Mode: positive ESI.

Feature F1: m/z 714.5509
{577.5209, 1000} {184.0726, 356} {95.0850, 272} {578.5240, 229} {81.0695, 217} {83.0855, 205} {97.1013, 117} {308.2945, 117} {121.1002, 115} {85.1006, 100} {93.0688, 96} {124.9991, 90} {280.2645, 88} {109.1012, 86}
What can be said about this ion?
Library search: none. Formula: undetermined. Fragments with one fitting formula: 121.1002 C9H13+, 109.1012 C8H13+, 97.1013 C7H13+, 95.0850 C7H11+, 93.0688 C7H9+, 85.1006 C6H13+, 83.0855 C6H11+, 81.0695 C6H9+. Eluted at 344 s.

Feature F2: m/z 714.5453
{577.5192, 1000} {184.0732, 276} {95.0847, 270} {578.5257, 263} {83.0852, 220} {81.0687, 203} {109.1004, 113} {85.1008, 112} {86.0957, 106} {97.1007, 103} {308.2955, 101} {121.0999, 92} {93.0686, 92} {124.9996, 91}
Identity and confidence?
Best ion formula, uncertain: C40H77NO7P+. (p = 0.84). Eluted at 343 s.
Peak assignments: 578.5257: C33H73NO4P+ (C7H4O3 lost); 577.5192: C37H69O4+ (C3H8NO3P lost); 121.0999: C9H13+; 109.1004: C8H13+; 97.1007: C7H13+; 95.0847: C7H11+; 93.0686: C7H9+; 86.0957: C5H12N+; 85.1008: C6H13+; 83.0852: C6H11+; 81.0687: C6H9+

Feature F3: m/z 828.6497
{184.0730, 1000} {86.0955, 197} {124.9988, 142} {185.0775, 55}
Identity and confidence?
Best ion formula, uncertain: C47H91NO8P+. A better scan would help confirm this. (p = 0.85). Eluted at 336 s.
Peak assignments: 86.0955: C5H12N+

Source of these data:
Sample origin: Mus musculus
Acquired on: maXis
Study: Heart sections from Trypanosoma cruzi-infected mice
